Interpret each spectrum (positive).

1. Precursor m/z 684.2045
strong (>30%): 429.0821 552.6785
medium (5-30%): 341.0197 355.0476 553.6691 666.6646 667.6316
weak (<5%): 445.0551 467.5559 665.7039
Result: Reads as siloxane background ion. A better scan would help confirm this. RT = 77.9 min

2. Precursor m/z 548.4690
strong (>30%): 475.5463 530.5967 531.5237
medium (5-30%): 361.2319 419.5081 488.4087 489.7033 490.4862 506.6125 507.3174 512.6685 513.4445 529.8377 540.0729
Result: Ion formula probably C34H62NO4+. A better scan would help confirm this. Much of the strong signal is not assigned to this ion. RT = 78.0 min

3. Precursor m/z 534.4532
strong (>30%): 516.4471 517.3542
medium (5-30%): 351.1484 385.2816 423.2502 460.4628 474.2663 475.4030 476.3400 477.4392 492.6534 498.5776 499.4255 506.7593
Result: Ion formula probably C33H60NO4+. RT = 78.2 min

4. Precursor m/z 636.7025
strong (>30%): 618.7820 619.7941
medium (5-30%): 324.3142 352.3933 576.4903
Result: Ion formula probably C43H90NO+. RT = 78.8 min

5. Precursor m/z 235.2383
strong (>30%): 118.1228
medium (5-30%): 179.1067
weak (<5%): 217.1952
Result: Ion formula probably C12H31N2O2+. The call may need more than this one scan. RT = 78.8 min.
Peak assignments: 118.1228 = C6H16NO+

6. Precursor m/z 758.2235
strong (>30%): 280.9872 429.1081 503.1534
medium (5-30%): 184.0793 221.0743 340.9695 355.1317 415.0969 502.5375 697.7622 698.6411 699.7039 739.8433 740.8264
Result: Reads as siloxane background ion. A better scan would help confirm this. RT = 79.2 min

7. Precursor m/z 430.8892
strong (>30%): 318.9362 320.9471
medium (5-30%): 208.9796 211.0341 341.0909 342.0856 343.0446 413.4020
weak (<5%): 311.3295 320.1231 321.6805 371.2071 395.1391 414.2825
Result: Reads as inorganic or metal-containing ion. RT = 79.5 min

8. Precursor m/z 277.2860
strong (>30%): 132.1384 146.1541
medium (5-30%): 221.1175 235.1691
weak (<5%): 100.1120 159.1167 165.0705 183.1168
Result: Small ions: 146.1541 C8H20NO+, 132.1384 C7H18NO+. RT = 80.3 min

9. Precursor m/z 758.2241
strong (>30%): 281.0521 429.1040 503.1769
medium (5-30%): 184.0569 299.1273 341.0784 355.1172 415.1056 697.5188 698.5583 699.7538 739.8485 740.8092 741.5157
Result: Reads as siloxane background ion. A better scan would help confirm this. RT = 80.4 min

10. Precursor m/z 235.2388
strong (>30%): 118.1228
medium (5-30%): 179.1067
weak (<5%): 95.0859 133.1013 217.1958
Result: Ion formula probably C12H31N2O2+. The call may need more than this one scan. RT = 81.0 min.
Peak assignments: 118.1228 = C6H16NO+

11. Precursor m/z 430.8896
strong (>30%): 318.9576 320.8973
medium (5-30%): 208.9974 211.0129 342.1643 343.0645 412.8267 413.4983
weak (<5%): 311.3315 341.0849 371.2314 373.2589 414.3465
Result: Reads as inorganic or metal-containing ion. A better scan would help confirm this. RT = 81.2 min

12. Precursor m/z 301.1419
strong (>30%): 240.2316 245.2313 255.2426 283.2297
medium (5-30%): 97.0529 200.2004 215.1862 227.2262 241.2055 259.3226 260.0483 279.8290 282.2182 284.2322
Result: Ion formula probably C16H22NaO4+. RT = 81.9 min

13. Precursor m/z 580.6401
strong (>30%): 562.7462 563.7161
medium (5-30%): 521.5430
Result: Ion formula probably C39H82NO+. RT = 82.5 min

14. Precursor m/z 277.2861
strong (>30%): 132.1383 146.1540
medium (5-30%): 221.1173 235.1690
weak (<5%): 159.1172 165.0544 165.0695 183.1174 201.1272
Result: Small ions: 146.1540 C8H20NO+, 132.1383 C7H18NO+. RT = 82.6 min

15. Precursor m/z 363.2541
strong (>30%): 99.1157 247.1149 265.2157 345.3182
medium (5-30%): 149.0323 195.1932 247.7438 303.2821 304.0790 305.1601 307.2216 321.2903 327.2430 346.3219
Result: Ion formula probably C22H35O4+. Much of the strong signal is not assigned to this ion. RT = 83.2 min

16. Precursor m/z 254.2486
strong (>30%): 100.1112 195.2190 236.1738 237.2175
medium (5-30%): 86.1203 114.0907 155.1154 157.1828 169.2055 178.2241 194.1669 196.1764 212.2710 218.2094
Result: Ion formula probably C16H32NO+. Much of the strong signal is not assigned to this ion. RT = 83.9 min

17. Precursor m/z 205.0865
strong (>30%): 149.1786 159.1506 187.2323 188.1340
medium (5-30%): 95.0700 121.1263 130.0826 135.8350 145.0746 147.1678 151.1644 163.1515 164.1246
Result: Ion formula probably C12H13O3+. A better scan would help confirm this. Much of the strong signal is not assigned to this ion. RT = 84.0 min

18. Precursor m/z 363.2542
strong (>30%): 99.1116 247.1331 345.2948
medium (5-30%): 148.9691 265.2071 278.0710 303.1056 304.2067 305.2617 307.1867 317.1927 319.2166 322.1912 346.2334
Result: Ion formula probably C22H35O4+. Much of the strong signal is not assigned to this ion. RT = 84.3 min

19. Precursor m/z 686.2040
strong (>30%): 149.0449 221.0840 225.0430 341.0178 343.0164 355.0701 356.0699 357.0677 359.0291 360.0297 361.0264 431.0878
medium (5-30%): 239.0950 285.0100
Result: Reads as siloxane background ion. RT = 85.2 min

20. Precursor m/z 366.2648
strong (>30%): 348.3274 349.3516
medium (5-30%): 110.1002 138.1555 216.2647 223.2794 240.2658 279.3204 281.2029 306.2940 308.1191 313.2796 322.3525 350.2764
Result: Ion formula probably C21H36NO4+. Much of the strong signal is not assigned to this ion. RT = 85.4 min

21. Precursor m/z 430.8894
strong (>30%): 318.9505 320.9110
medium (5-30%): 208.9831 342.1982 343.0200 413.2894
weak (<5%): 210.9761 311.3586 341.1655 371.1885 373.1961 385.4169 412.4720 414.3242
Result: Reads as inorganic or metal-containing ion. A better scan would help confirm this. RT = 85.6 min

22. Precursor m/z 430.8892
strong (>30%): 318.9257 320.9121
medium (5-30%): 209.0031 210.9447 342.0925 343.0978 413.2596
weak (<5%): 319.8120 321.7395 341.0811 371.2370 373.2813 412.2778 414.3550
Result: Reads as inorganic or metal-containing ion. A better scan would help confirm this. RT = 86.7 min

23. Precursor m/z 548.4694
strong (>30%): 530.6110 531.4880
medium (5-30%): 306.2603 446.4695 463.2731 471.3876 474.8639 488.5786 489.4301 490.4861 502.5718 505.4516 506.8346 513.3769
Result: Ion formula probably C34H62NO4+. A better scan would help confirm this. RT = 87.1 min

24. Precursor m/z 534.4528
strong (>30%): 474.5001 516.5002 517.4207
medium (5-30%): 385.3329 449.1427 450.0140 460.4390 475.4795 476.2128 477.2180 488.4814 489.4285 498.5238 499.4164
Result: Ion formula probably C33H60NO4+. RT = 87.2 min

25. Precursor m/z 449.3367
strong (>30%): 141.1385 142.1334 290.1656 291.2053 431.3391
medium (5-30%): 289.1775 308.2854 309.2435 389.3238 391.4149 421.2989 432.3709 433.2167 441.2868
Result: Small ions: 142.1334 C7H16N3+, 141.1385 C8H17N2+. RT = 88.5 min

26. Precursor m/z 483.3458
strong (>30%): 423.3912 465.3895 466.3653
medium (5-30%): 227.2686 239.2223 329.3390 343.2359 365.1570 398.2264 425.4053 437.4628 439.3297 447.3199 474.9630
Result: Ion formula probably C29H48NaO4+. Another ion of the same compound would help confirm this. RT = 88.6 min

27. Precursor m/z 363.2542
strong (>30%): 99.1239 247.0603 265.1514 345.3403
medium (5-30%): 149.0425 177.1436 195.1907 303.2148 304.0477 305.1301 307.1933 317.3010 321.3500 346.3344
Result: The ion is C22H35O4+. A better scan would help confirm this. Much of the strong signal is not assigned to this ion. RT = 88.7 min

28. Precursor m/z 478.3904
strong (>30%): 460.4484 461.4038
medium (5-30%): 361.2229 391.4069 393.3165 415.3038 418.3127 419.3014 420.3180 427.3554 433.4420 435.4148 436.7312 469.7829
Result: Ion formula probably C29H52NO4+. Much of the strong signal is not assigned to this ion. RT = 88.9 min

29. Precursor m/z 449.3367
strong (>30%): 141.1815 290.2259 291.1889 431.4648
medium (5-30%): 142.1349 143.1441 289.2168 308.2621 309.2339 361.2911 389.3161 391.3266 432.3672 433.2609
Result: Precursor loses C2H4O2 to 389.3161. Small ions: 143.1441 C9H19O+. RT = 89.6 min

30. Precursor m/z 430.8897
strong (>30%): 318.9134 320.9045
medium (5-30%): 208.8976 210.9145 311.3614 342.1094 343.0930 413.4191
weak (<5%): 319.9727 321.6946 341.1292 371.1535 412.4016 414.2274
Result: Reads as inorganic or metal-containing ion. A better scan would help confirm this. RT = 90.0 min

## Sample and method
Organism: Homo sapiens
Instrument: LTQ Orbitrap Velos
Sample: treatment: icMERS-CoV infection; time: 0 h; method: lipidomics LC-MS/MS, HSST3 column, positive mode; material: primary lung fibroblasts
Project: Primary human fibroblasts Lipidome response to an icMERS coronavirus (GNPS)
